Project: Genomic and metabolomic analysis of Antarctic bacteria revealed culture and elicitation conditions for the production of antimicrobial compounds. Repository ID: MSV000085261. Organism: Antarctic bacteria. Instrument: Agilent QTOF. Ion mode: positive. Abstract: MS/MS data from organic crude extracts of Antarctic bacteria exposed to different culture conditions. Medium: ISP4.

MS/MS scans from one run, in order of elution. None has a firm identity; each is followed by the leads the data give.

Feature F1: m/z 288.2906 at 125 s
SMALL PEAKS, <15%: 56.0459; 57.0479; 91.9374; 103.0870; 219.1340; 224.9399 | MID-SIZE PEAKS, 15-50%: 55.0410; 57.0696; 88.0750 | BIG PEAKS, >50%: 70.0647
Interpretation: Best ion formula, uncertain: C17H38NO2+. Likely class: Fatty Acyls. Estimated probability 0.76.
Peaks: 57.0696 C4H9+ | 70.0647 C4H8N+ | 88.0750 C4H10NO+
Ranked candidates for C17H34O2 [M+NH4]+: Methyl hexadecanoate, CCCCCCCCCCCCCCCC(=O)OC, p=19% | Isopropyl myristate, CCCCCCCCCCCCCC(=O)OC(C)C, p=8% | hexyl undecanoate, CCCCCCCCCCC(=O)OCCCCCC, p=4% | Isoamyl laurate, CCCCCCCCCCCC(=O)OCCC(C)C, p=3% | something else, p=66%

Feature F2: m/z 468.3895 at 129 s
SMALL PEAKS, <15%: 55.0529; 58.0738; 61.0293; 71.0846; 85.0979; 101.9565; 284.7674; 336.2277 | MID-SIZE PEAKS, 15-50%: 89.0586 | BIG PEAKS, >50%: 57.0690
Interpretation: [M+NH4]+ of C24H50O7; a weak lead is Hexaethylene glycol monododecyl ether, CCCCCCCCCCCCOCCOCCOCCOCCOCCOCCO or something close to it. Likely class: Organooxygen compounds. Estimated probability 0.54.
Peaks: 55.0529 C4H7+ | 57.0690 C4H9+ | 61.0293 C2H5O2+ | 71.0846 C5H11+
Ranked candidates for C24H50O7 [M+NH4]+: Hexaethylene glycol monododecyl ether, CCCCCCCCCCCCOCCOCCOCCOCCOCCOCCO, p=54% | something else, p=46%

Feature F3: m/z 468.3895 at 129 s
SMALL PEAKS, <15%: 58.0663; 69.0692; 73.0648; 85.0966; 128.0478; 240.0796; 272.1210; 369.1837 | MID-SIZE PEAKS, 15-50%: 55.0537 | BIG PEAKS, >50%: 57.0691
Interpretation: [M+NH4]+ of C24H50O7; a weak lead is Hexaethylene glycol monododecyl ether, CCCCCCCCCCCCOCCOCCOCCOCCOCCOCCO or something close to it. Estimated probability 0.56.
Peaks: 55.0537 C4H7+ | 57.0691 C4H9+ | 69.0692 C5H9+ | 73.0648 C4H9O+
Ranked candidates for C24H50O7 [M+NH4]+: Hexaethylene glycol monododecyl ether, CCCCCCCCCCCCOCCOCCOCCOCCOCCOCCO, p=56% | something else, p=44%

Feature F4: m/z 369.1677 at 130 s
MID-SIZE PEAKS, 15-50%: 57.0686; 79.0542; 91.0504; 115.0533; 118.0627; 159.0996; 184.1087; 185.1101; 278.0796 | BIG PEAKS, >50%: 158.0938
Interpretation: Best ion formula, uncertain: C22H25O5+. A better scan would help confirm this. Estimated probability 0.72.
Peaks: 57.0686 C4H9+ | 79.0542 C6H7+ | 115.0533 C9H7+

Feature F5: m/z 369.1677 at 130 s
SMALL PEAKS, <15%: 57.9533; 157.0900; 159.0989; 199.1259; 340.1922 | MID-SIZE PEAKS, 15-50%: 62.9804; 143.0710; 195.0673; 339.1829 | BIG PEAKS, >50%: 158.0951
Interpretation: Best ion formula, uncertain: C22H25O5+. A better scan would help confirm this. Much of the strong signal is not assigned to this ion.

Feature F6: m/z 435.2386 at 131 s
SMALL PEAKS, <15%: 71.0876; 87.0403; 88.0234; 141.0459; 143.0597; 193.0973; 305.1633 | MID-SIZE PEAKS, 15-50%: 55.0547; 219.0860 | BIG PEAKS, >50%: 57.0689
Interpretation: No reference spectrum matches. Formula: undetermined. By mass alone: 57.0689 C4H9+, 55.0547 C4H7+.

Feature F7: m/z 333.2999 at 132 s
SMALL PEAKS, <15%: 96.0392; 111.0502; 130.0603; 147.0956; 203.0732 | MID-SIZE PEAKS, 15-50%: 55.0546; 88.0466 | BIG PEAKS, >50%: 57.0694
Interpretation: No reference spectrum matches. Tentative formulas, best first: C19H41O4+ (score 0.22, explains 45%). By mass alone: 57.0694 C4H9+, 55.0546 C4H7+.

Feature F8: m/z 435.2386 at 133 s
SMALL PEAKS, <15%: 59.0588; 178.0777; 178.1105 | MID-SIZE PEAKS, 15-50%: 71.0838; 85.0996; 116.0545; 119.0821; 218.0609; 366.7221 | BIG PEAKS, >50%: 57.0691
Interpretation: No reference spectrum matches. Tentative formulas, best first: C25H31N4O3+ (score 0.09, explains 71%). By mass alone: 85.0996 C6H13+, 71.0838 C5H11+, 59.0588 C2H7N2+, 57.0691 C4H9+.

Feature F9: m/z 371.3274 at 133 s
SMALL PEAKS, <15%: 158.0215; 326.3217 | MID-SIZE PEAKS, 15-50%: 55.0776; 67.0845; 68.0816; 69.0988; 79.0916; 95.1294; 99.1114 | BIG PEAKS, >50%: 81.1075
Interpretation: The ion is C21H43N2O3+. A better scan would help confirm this. Much of the strong signal is not assigned to this ion.

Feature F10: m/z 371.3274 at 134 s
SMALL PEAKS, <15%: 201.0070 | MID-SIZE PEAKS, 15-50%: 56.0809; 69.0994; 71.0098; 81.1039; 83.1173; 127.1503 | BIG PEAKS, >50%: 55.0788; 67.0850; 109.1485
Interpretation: The ion is C21H43N2O3+. A better scan would help confirm this. Much of the strong signal is not assigned to this ion.

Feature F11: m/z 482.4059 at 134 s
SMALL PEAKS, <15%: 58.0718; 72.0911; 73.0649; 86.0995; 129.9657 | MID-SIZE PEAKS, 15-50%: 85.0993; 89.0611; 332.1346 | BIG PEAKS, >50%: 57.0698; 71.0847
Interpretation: C25H56NO7+; most likely C25H52O7 as [M+NH4]+. No structure assigned. A better scan would help confirm this. Estimated probability 0.83.
Peaks: 57.0698 C4H9+ | 71.0847 C5H11+ | 73.0649 C4H9O+ | 85.0993 C6H13+
Ranked candidates for C25H52O7 [M+NH4]+: CCCCCCCCCCCCCOCCOCCOCCOCCOCCOCCO, p=6% | CC(C)CCCCCCCCCCOCCOCCOCCOCCOCCOCCO, p=4% | CCCCCCCOCCOCCOCCOCCOCCOCCOCCCCCC, p=3% | something else, p=87%

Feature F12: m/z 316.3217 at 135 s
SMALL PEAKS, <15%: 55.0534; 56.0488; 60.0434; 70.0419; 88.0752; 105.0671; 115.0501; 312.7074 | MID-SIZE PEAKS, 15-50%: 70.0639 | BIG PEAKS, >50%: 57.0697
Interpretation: [M+H]+ of C19H41NO2; a weak lead is 2-[2-hydroxyethyl(pentadecyl)amino]ethanol, CCCCCCCCCCCCCCCN(CCO)CCO or something close to it. Likely class: Organonitrogen compounds. Estimated probability 0.53.
Peaks: 55.0534 C4H7+ | 56.0488 C3H6N+ | 57.0697 C4H9+ | 60.0434 C2H6NO+ | 70.0639 C4H8N+ | 88.0752 C4H10NO+
Ranked candidates for C19H41NO2 [M+H]+: 2-[2-hydroxyethyl(pentadecyl)amino]ethanol, CCCCCCCCCCCCCCCN(CCO)CCO, p=53% | something else, p=47%

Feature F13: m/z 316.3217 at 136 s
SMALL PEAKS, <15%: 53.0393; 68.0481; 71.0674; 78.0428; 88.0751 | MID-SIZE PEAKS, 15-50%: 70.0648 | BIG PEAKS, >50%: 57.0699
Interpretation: [M+H]+ of C19H41NO2; a weak lead is 2-[2-hydroxyethyl(pentadecyl)amino]ethanol, CCCCCCCCCCCCCCCN(CCO)CCO or something close to it. Likely class: Organonitrogen compounds. Estimated probability 0.54.
Peaks: 53.0393 C4H5+ | 57.0699 C4H9+ | 68.0481 C4H6N+ | 70.0648 C4H8N+ | 88.0751 C4H10NO+
Ranked candidates for C19H41NO2 [M+H]+: 2-[2-hydroxyethyl(pentadecyl)amino]ethanol, CCCCCCCCCCCCCCCN(CCO)CCO, p=54% | something else, p=46%

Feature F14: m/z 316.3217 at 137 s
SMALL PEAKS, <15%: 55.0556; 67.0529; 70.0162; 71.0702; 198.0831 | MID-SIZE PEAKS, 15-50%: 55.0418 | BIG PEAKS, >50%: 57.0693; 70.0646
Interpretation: [M+H]+ of C19H41NO2; a weak lead is 2-[2-hydroxyethyl(pentadecyl)amino]ethanol, CCCCCCCCCCCCCCCN(CCO)CCO or something close to it. Likely class: Organonitrogen compounds. Estimated probability 0.55.
Peaks: 55.0556 C4H7+ | 57.0693 C4H9+ | 70.0646 C4H8N+
Ranked candidates for C19H41NO2 [M+H]+: 2-[2-hydroxyethyl(pentadecyl)amino]ethanol, CCCCCCCCCCCCCCCN(CCO)CCO, p=55% | something else, p=45%

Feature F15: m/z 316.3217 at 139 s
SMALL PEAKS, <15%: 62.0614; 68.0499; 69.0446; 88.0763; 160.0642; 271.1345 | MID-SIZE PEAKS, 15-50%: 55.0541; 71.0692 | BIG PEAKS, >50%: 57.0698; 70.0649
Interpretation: [M+H]+ of C19H41NO2; a weak lead is 2-[2-hydroxyethyl(pentadecyl)amino]ethanol, CCCCCCCCCCCCCCCN(CCO)CCO or something close to it. Likely class: Organonitrogen compounds. Estimated probability 0.55.
Peaks: 55.0541 C4H7+ | 57.0698 C4H9+ | 62.0614 C2H8NO+ | 68.0499 C4H6N+ | 70.0649 C4H8N+ | 88.0763 C4H10NO+
Ranked candidates for C19H41NO2 [M+H]+: 2-[2-hydroxyethyl(pentadecyl)amino]ethanol, CCCCCCCCCCCCCCCN(CCO)CCO, p=55% | something else, p=45%

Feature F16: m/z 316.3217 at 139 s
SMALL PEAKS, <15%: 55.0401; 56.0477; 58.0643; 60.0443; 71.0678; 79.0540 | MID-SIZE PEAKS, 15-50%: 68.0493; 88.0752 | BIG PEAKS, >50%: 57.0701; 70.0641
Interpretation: [M+H]+ of C19H41NO2; a weak lead is 2-[2-hydroxyethyl(pentadecyl)amino]ethanol, CCCCCCCCCCCCCCCN(CCO)CCO or something close to it. Estimated probability 0.54.
Peaks: 56.0477 C3H6N+ | 57.0701 C4H9+ | 58.0643 C3H8N+ | 60.0443 C2H6NO+ | 68.0493 C4H6N+ | 70.0641 C4H8N+ | 79.0540 C6H7+ | 88.0752 C4H10NO+
Ranked candidates for C19H41NO2 [M+H]+: 2-[2-hydroxyethyl(pentadecyl)amino]ethanol, CCCCCCCCCCCCCCCN(CCO)CCO, p=54% | something else, p=46%

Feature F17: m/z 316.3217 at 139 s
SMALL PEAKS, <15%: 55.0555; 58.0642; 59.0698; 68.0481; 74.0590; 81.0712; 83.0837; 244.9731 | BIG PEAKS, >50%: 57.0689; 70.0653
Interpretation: [M+H]+ of C19H41NO2; a weak lead is 2-[2-hydroxyethyl(pentadecyl)amino]ethanol, CCCCCCCCCCCCCCCN(CCO)CCO or something close to it. Likely class: Organonitrogen compounds. Estimated probability 0.54.
Peaks: 55.0555 C4H7+ | 57.0689 C4H9+ | 58.0642 C3H8N+ | 68.0481 C4H6N+ | 70.0653 C4H8N+ | 74.0590 C3H8NO+ | 81.0712 C6H9+ | 83.0837 C6H11+
Ranked candidates for C19H41NO2 [M+H]+: 2-[2-hydroxyethyl(pentadecyl)amino]ethanol, CCCCCCCCCCCCCCCN(CCO)CCO, p=54% | something else, p=46%

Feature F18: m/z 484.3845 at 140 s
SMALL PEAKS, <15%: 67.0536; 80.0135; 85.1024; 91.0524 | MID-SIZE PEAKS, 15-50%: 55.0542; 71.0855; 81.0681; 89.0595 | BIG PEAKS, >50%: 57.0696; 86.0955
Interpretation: The ion is C24H54NO8+. Likely class: Organooxygen compounds. A better scan would help confirm this. Estimated probability 0.94.
Peaks: 55.0542 C4H7+ | 57.0696 C4H9+ | 67.0536 C5H7+ | 71.0855 C5H11+ | 81.0681 C6H9+ | 85.1024 C6H13+ | 89.0595 C4H9O2+ | 91.0524 C7H7+

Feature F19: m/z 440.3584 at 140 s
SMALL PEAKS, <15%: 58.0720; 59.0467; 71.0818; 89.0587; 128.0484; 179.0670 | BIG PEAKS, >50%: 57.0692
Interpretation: C22H50NO7+; most likely C22H46O7 as [M+NH4]+. No structure assigned. Likely class: Organooxygen compounds. Estimated probability 0.82.
Peaks: 57.0692 C4H9+ | 89.0587 C4H9O2+
Ranked candidates for C22H46O7 [M+NH4]+: CCCCCCCCCCOCCOCCOCCOCCOCCOCCO, p=50% | something else, p=50%

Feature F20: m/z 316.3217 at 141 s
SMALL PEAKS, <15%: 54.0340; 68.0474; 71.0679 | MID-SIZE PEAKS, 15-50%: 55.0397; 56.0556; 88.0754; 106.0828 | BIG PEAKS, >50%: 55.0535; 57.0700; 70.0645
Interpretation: [M+H]+ of C19H41NO2; a weak lead is 2-[2-hydroxyethyl(pentadecyl)amino]ethanol, CCCCCCCCCCCCCCCN(CCO)CCO or something close to it. Likely class: Organonitrogen compounds. Estimated probability 0.54.
Peaks: 54.0340 C3H4N+ | 55.0535 C4H7+ | 57.0700 C4H9+ | 70.0645 C4H8N+ | 88.0754 C4H10NO+
Ranked candidates for C19H41NO2 [M+H]+: 2-[2-hydroxyethyl(pentadecyl)amino]ethanol, CCCCCCCCCCCCCCCN(CCO)CCO, p=54% | something else, p=46%

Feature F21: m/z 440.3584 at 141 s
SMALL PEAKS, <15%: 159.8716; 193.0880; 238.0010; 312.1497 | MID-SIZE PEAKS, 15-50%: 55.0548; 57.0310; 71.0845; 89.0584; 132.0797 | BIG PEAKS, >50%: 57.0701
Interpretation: C22H50NO7+; most likely C22H46O7 as [M+NH4]+. No structure assigned. Likely class: Organooxygen compounds. Estimated probability 0.79.
Peaks: 55.0548 C4H7+ | 57.0701 C4H9+ | 71.0845 C5H11+ | 89.0584 C4H9O2+
Ranked candidates for C22H46O7 [M+NH4]+: CCCCCCCCCCOCCOCCOCCOCCOCCOCCO, p=50% | something else, p=50%

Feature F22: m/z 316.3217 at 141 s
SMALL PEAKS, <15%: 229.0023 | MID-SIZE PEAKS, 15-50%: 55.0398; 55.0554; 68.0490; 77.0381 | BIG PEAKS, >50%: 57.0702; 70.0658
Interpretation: [M+H]+ of C19H41NO2; a weak lead is 2-[2-hydroxyethyl(pentadecyl)amino]ethanol, CCCCCCCCCCCCCCCN(CCO)CCO or something close to it. Likely class: Organonitrogen compounds. Estimated probability 0.55.
Peaks: 55.0554 C4H7+ | 57.0702 C4H9+ | 68.0490 C4H6N+ | 70.0658 C4H8N+
Ranked candidates for C19H41NO2 [M+H]+: 2-[2-hydroxyethyl(pentadecyl)amino]ethanol, CCCCCCCCCCCCCCCN(CCO)CCO, p=55% | something else, p=45%

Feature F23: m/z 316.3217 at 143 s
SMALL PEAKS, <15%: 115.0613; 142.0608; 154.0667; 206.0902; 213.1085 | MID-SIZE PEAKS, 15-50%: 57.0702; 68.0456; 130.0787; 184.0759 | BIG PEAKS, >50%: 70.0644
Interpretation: Best ion formula, uncertain: C19H42NO2+.

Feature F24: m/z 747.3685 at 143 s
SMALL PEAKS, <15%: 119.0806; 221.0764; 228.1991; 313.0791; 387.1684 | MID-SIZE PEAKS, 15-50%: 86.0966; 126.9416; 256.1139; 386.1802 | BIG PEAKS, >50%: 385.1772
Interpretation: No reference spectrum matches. Formula: undetermined. By mass alone: 86.0966 C5H12N+. Possible markers: 86.0966 (leucine or isoleucine immonium).

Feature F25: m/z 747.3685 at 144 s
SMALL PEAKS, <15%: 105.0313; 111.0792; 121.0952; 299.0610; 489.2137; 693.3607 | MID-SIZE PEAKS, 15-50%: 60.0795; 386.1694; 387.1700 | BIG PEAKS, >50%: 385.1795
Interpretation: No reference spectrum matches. Formula: undetermined. By mass alone: 121.0952 C4H13N2O2+, 60.0795 C3H10N+.

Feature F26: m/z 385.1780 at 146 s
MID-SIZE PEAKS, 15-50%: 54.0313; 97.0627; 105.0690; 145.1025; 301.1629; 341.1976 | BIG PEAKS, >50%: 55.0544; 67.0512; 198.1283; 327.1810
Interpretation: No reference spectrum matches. Formula: undetermined. By mass alone: 55.0544 C4H7+.

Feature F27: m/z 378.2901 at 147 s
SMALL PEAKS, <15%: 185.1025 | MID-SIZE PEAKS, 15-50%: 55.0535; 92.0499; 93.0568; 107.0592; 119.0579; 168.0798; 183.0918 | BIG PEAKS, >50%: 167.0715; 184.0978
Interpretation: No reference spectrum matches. Formula: undetermined. By mass alone: 92.0499 C6H6N+, 55.0535 C4H7+.

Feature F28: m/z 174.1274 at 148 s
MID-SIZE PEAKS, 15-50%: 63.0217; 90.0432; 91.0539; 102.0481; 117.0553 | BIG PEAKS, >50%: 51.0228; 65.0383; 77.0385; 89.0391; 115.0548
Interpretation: [M+H]+ of C12H15N; best candidate, uncertain: 2,2,4-Trimethyl-1,2-dihydroquinoline, CC1=CC(C)(C)Nc2ccccc21. Estimated probability 0.55.
Peaks: 51.0228 C4H3+ | 63.0217 C5H3+ | 65.0383 C5H5+ | 77.0385 C6H5+ (C6H11N lost) | 89.0391 C7H5+ (C5H11N lost) | 91.0539 C7H7+ (C5H9N lost) | 115.0548 C9H7+ (C3H9N lost)
Ranked candidates for C12H15N [M+H]+: 2,2,4-Trimethyl-1,2-dihydroquinoline, CC1=CC(C)(C)Nc2ccccc21, p=55% | something else, p=45%

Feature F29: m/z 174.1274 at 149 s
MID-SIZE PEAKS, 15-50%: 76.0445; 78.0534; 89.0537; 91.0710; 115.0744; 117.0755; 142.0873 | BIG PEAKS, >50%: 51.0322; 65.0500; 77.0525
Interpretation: The ion is C12H16N+. A better scan would help confirm this. Much of the strong signal is not assigned to this ion.

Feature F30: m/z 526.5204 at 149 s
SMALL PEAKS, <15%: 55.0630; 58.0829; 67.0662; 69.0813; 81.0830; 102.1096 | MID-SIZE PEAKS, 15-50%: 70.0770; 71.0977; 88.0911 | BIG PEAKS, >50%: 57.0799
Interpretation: The ion is C33H68NO3+. A better scan would help confirm this. Much of the strong signal is not assigned to this ion.

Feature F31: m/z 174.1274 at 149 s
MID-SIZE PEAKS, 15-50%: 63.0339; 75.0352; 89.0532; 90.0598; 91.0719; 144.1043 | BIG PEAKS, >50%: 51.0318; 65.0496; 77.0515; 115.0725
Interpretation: The ion is C12H16N+. A better scan would help confirm this. Much of the strong signal is not assigned to this ion.

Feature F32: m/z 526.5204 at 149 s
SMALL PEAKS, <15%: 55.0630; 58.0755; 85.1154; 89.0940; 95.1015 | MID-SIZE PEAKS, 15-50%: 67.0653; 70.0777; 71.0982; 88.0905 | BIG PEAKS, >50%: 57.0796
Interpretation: The ion is C33H68NO3+. A better scan would help confirm this. Much of the strong signal is not assigned to this ion.

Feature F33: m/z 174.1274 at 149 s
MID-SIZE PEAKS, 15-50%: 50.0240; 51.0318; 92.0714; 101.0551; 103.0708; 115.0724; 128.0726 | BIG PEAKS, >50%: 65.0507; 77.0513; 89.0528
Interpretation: The ion is C12H16N+. A better scan would help confirm this. Much of the strong signal is not assigned to this ion.

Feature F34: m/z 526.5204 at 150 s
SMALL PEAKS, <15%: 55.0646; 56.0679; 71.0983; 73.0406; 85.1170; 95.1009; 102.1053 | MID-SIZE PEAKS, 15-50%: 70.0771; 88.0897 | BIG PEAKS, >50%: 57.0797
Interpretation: The ion is C33H68NO3+. A better scan would help confirm this. Much of the strong signal is not assigned to this ion.
